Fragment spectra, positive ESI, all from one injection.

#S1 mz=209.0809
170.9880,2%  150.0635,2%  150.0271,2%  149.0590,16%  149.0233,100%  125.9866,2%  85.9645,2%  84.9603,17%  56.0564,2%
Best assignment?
Tentative composition C11H13O4+. The call may need more than this one scan. RT 0.6 min.
Fragment ions: 149.0233 = C8H5O3+ loss of C3H8O
Structure candidates for C11H12O4 [M+H]+, most likely first: 2-propoxycarbonylbenzoic acid, CCCOC(=O)c1ccccc1C(=O)O (0.15); not listed (0.85)

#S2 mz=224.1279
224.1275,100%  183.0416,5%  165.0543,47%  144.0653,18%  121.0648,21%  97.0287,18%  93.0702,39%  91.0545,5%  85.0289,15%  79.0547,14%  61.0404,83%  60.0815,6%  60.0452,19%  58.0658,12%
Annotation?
Tentative composition C12H18NO3+. RT 1.6 min.
Fragment ions: 58.0658 = C3H8N+ loss of C9H10O3; 60.0452 = C2H6NO+ loss of C10H12O2; 60.0815 = C3H10N+ loss of C9H8O3; 79.0547 = C6H7+ loss of C6H11NO3; 85.0289 = C4H5O2+ loss of C8H13NO; 91.0545 = C7H7+ loss of C5H11NO3; 93.0702 = C7H9+ loss of C5H9NO3; 97.0287 = C5H5O2+ loss of C7H13NO; 121.0648 = C8H9O+ loss of C4H9NO2; 144.0653 = C6H10NO3+ loss of C6H8; 165.0543 = C9H9O3+ loss of C3H9N; 224.1275 = precursor

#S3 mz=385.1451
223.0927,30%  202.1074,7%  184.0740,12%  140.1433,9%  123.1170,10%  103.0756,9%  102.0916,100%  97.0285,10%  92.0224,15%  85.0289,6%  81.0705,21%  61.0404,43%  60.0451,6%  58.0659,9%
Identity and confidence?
Tentative composition C13H25N2O11+. This ion alone may not settle the call. RT 1.6 min.
Fragment ions: 58.0659 = C3H8N+; 60.0451 = C2H6NO+; 81.0705 = C6H9+; 85.0289 = C4H5O2+; 97.0285 = C5H5O2+; 102.0916 = C5H12NO+; 103.0756 = C5H11O2+; 123.1170 = C9H15+; 140.1433 = C9H18N+; 184.0740 = C9H12O4+•; 202.1074 = C9H16NO4+ loss of C4H9NO7; 223.0927 = C7H15N2O6+ loss of C6H10O5

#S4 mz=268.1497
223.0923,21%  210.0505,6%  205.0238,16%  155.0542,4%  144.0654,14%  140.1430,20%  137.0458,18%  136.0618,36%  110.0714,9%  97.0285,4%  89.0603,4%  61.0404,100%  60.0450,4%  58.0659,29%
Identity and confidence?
Neutral losses: C2H7N to 223.0923. By mass alone: 137.0458 C5H5N4O+, 136.0618 C5H6N5+, 110.0714 C5H8N3+. No confident formula. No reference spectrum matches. RT 1.6 min.

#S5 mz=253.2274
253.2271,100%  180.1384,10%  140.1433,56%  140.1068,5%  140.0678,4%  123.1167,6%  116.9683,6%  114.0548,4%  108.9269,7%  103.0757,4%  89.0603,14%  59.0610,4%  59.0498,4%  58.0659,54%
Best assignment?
Tentative composition C15H29N2O+. RT 1.7 min.
Fragment ions: 58.0659 = C3H8N+ loss of C12H21NO; 59.0498 = C3H7O+ loss of C12H22N2; 59.0610 = C2H7N2+ loss of C13H22O; 123.1167 = C9H15+ loss of C6H14N2O; 140.1068 = C8H14NO+ loss of C7H15N; 140.1433 = C9H18N+ loss of C6H11NO; 180.1384 = C11H18NO+ loss of C4H11N; 253.2271 = precursor

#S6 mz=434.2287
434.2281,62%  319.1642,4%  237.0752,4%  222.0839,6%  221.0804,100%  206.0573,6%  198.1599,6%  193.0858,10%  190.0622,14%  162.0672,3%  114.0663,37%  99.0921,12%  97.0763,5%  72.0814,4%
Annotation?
Tentatively COc1cc(C=CC(=O)N2CC[N+]([O-])(CC(=O)N3CCCC3)CC2)cc(OC)c1OC or a related isomer (C22H31N3O6, [M+H]+). RT 1.7 min.
Fragment ions: 97.0763 = C5H9N2+; 99.0921 = C5H11N2+; 114.0663 = C4H8N3O+; 190.0622 = C9H8N3O2+; 193.0858 = C11H13O3+; 198.1599 = C10H20N3O+; 206.0573 = C9H8N3O3+; 221.0804 = C10H11N3O3+•; 434.2281 = precursor
Structure candidates for C22H31N3O6 [M+H]+, most likely first: COc1cc(C=CC(=O)N2CC[N+]([O-])(CC(=O)N3CCCC3)CC2)cc(OC)c1OC (0.36); COc1cc(C=CC(=O)N2CCN(CC(=O)N3CCOCC3)CC2)cc(OC)c1OC (in silico) (0.05); not listed (0.59)

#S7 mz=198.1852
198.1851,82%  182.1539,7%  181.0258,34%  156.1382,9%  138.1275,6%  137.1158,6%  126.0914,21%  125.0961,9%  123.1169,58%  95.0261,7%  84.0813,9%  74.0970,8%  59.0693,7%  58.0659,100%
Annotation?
C12H24NO+; most likely C12H23NO as [M+H]+. No structure assigned. RT 1.7 min.
Fragment ions: 58.0659 = C3H8N+ loss of C9H16O; 74.0970 = C4H12N+ loss of C8H12O; 84.0813 = C5H10N+ loss of C7H14O; 123.1169 = C9H15+ loss of C3H9NO; 125.0961 = C8H13O+ loss of C4H11N; 126.0914 = C7H12NO+ loss of C5H12; 138.1275 = C9H16N+ loss of C3H8O; 156.1382 = C9H18NO+ loss of C3H6; 182.1539 = C11H20NO+ loss of CH4; 198.1851 = precursor

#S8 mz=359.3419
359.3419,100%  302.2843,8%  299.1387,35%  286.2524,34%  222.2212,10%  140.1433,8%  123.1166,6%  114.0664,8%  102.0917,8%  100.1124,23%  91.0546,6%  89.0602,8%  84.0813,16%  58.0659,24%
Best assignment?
C24H43N2+; most likely C24H42N2 as [M+H]+. No structure assigned. RT 1.7 min.

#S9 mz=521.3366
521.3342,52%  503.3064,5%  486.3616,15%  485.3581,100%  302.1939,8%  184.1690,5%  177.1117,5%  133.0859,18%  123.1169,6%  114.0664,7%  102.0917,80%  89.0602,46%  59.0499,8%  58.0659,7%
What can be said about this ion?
By mass alone: 133.0859 C6H13O3+, 123.1169 C9H15+, 114.0664 C4H8N3O+, 102.0917 C5H12NO+, 89.0602 C4H9O2+. No confident formula. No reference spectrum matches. RT 1.7 min.

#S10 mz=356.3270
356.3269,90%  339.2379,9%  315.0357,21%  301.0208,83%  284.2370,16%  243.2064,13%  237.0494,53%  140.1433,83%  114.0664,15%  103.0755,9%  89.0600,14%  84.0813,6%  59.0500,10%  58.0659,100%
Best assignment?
By mass alone: 140.1433 C9H18N+, 114.0664 C4H8N3O+, 103.0755 C5H11O2+, 89.0600 C4H9O2+, 84.0813 C5H10N+. No confident formula. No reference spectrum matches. RT 1.7 min.

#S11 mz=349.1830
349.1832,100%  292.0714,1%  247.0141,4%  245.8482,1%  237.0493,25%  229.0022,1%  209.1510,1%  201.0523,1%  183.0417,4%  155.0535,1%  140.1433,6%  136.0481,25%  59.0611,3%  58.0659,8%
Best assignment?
Composition C14H30NaO8+; not identified further. This ion alone may not settle the call. RT 1.7 min.

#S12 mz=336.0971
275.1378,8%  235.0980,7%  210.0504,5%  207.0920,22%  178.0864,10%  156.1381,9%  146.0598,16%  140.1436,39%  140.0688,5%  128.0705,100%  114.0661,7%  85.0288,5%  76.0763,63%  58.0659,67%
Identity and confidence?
By mass alone: 128.0705 C6H10NO2+, 114.0661 C4H8N3O+, 85.0288 C4H5O2+, 76.0763 C3H10NO+. No confident formula. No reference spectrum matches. RT 1.7 min.

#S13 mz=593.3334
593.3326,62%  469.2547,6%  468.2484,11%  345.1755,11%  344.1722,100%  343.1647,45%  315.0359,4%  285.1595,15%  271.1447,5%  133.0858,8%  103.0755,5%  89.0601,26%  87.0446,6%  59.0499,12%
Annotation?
C33H45N4O6+; most likely C33H44N4O6 as [M+H]+. No structure assigned. RT 1.8 min.

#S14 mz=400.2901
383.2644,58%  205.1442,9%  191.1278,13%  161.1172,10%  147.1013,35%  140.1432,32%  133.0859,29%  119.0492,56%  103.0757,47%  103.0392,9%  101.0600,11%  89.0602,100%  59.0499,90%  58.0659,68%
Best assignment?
Tentative composition C18H42NO8+. RT 1.8 min.
Fragment ions: 59.0499 = C3H7O+; 89.0602 = C4H9O2+; 101.0600 = C5H9O2+; 103.0392 = C4H7O3+; 103.0757 = C5H11O2+; 119.0492 = C8H7O+; 133.0859 = C6H13O3+; 147.1013 = C7H15O3+; 161.1172 = C8H17O3+; 191.1278 = C9H19O4+; 205.1442 = C10H21O4+ loss of C8H21NO4; 383.2644 = C18H39O8+ loss of NH3

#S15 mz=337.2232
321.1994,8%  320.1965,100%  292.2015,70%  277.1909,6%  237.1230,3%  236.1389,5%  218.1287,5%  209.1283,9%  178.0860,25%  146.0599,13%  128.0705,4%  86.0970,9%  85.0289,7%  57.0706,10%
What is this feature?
Tentative composition C17H29N4O3+. RT 1.9 min.

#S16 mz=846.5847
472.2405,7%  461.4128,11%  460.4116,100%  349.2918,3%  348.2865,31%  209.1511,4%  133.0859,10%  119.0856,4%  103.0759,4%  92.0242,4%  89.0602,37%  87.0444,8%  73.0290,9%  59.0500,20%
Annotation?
By mass alone: 133.0859 C6H13O3+, 89.0602 C4H9O2+, 87.0444 C4H7O2+, 73.0290 C3H5O2+. No confident formula. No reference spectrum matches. RT 2.0 min.

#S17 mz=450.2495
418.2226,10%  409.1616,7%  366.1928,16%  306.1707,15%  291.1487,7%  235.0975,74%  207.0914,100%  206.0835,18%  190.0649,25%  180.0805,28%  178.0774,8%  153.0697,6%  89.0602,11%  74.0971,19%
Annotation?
[M+H]+ of C25H31N5O3; best candidate, uncertain: CCCCC(=O)N(Cc1ccc(-c2ccccc2-c2nn[nH]n2)cc1)C(C(=O)OC)C(C)C. RT 2.0 min.
Fragment ions: 74.0971 = C4H12N+; 153.0697 = C12H9+; 180.0805 = C13H10N+; 190.0649 = C14H8N+; 206.0835 = C14H10N2+•; 207.0914 = C14H11N2+; 366.1928 = C20H24N5O2+ loss of C5H8O
Structure candidates for C25H31N5O3 [M+H]+, most likely first: CCCCC(=O)N(Cc1ccc(-c2ccccc2-c2nn[nH]n2)cc1)C(C(=O)OC)C(C)C (0.54); CCCCC(=O)N(Cc1ccc(-c2ccccc2-c2nn[nH]n2)cc1)C(CCC)C(=O)OC (0.04); not listed (0.42)

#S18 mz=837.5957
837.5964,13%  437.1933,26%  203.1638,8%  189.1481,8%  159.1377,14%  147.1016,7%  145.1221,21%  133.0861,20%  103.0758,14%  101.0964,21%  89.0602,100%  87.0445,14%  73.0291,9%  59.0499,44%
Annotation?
Tentative composition C40H86NO16+. What was isolated is the M+1 isotope of that ion. RT 2.0 min.

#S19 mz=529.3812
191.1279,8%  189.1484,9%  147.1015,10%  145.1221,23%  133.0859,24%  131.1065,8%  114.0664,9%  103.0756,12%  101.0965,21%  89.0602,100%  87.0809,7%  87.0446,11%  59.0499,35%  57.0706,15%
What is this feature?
By mass alone: 147.1015 C7H15O3+, 133.0859 C6H13O3+, 114.0664 C4H8N3O+, 103.0756 C5H11O2+, 101.0965 C6H13O+, 89.0602 C4H9O2+, 87.0809 C5H11O+, 87.0446 C4H7O2+. No confident formula. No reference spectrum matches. RT 2.1 min.

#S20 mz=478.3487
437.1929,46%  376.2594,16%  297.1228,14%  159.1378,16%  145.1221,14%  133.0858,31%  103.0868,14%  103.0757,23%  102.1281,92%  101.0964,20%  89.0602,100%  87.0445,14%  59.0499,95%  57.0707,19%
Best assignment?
By mass alone: 103.0868 C4H11N2O+, 103.0757 C5H11O2+, 102.1281 C6H16N+, 101.0964 C6H13O+, 89.0602 C4H9O2+, 87.0445 C4H7O2+. No confident formula. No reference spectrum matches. RT 2.1 min.

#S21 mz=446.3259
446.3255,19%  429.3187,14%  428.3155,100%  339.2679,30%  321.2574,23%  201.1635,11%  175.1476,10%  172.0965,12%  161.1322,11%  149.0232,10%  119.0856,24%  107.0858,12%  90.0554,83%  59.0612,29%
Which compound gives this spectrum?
Composition C27H44NO4+; not identified further. RT 2.2 min.

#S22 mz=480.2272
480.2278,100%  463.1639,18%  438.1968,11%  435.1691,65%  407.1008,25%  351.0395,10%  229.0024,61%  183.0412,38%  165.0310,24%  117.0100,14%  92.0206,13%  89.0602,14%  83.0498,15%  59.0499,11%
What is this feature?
By mass alone: 89.0602 C4H9O2+, 83.0498 C5H7O+. No confident formula. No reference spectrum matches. RT 2.2 min.

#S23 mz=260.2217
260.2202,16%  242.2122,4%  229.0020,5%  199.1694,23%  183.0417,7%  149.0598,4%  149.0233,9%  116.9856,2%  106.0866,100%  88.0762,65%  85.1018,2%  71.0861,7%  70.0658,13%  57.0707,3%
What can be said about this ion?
[M+H]+ of C14H29NO3, probably N,N-bis(2-hydroxyethyl)decanamide, CCCCCCCCCC(=O)N(CCO)CCO. Class: Fatty Acyls. RT 2.2 min.
Fragment ions: 70.0658 = C4H8N+ loss of C10H22O3; 71.0861 = C5H11+ (piece *CCCCC); 88.0762 = C4H10NO+ loss of C10H20O2; 106.0866 = C4H12NO2+ (piece *N(CCO)CCO); 199.1694 = C12H23O2+ loss of C2H7NO; 242.2122 = C14H28NO2+ loss of H2O; 260.2202 = precursor
Structure candidates for C14H29NO3 [M+H]+, most likely first: N,N-bis(2-hydroxyethyl)decanamide, CCCCCCCCCC(=O)N(CCO)CCO (0.76); not listed (0.24)

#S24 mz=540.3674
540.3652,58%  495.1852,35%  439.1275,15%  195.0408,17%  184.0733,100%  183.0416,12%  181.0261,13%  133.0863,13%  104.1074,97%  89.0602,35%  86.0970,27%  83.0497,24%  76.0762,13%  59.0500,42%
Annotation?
A weak lead: LPC 18:0;O, C26H54NO8P, [M+H]+. RT 2.3 min.
Fragment ions: 59.0500 = C3H7O+; 76.0762 = C3H10NO+; 83.0497 = C5H7O+; 86.0970 = C5H12N+; 89.0602 = C4H9O2+; 104.1074 = C5H14NO+; 133.0863 = C6H13O3+; 181.0261 = C5H10O5P+; 183.0416 = C5H12O5P+; 184.0733 = C5H15NO4P+; 540.3652 = precursor

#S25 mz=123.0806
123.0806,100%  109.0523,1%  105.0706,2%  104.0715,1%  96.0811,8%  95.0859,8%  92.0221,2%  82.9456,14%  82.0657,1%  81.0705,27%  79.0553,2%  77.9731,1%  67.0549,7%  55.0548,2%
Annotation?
Tentative composition C8H11O+. This scan alone may not settle the call. RT 2.3 min.
Fragment ions: 55.0548 = C4H7+ loss of C4H4O; 67.0549 = C5H7+ loss of C3H4O; 79.0553 = C6H7+ loss of C2H4O; 81.0705 = C6H9+ loss of C2H2O; 95.0859 = C7H11+ loss of CO; 105.0706 = C8H9+ loss of H2O; 123.0806 = precursor

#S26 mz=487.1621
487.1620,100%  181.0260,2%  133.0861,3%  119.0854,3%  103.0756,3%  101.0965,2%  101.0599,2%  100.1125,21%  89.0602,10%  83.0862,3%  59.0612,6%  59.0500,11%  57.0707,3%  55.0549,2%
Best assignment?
Tentative composition C20H34NaO8P2+. This ion alone may not settle the call. RT 2.3 min.
Fragment ions: 55.0549 = C4H7+; 57.0707 = C4H9+; 59.0500 = C3H7O+; 83.0862 = C6H11+; 89.0602 = C4H9O2+; 101.0599 = C5H9O2+; 101.0965 = C6H13O+; 103.0756 = C5H11O2+; 119.0854 = C9H11+; 133.0861 = C6H13O3+; 487.1620 = precursor

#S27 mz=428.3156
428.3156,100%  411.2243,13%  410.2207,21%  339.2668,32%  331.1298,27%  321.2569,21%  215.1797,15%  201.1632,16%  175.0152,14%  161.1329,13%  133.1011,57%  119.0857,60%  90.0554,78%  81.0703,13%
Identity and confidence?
Tentatively Alanine conjugated chenodeoxycholic acid, CC(NC(=O)CCC(C)C1CCC2C3C(O)CC4CC(O)CCC4(C)C3CCC12C)C(=O)O or a related isomer (C27H45NO5, [M+H-2H2O]+). RT 2.3 min.
Fragment ions: 81.0703 = C6H9+; 90.0554 = C3H8NO2+; 119.0857 = C9H11+; 133.1011 = C10H13+; 161.1329 = C12H17+; 215.1797 = C16H23+; 428.3156 = precursor

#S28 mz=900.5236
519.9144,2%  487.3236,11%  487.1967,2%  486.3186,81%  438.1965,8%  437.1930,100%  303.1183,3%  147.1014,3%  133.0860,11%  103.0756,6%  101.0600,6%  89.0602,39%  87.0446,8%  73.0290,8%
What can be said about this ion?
By mass alone: 133.0860 C6H13O3+, 103.0756 C5H11O2+, 101.0600 C5H9O2+, 89.0602 C4H9O2+, 87.0446 C4H7O2+, 73.0290 C3H5O2+. No confident formula. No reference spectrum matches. RT 2.4 min.

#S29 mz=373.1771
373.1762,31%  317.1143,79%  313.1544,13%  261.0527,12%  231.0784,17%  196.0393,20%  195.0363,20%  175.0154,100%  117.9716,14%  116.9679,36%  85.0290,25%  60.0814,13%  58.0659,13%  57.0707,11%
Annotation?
By mass alone: 85.0290 C4H5O2+, 60.0814 C3H10N+. No confident formula. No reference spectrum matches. RT 2.4 min.

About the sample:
Sample origin: Homo sapiens
Acquired on: Q-Exactive MS
Study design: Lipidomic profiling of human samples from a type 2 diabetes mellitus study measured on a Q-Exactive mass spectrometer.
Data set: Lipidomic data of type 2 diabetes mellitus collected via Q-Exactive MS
Keywords: metabolomics
Accession: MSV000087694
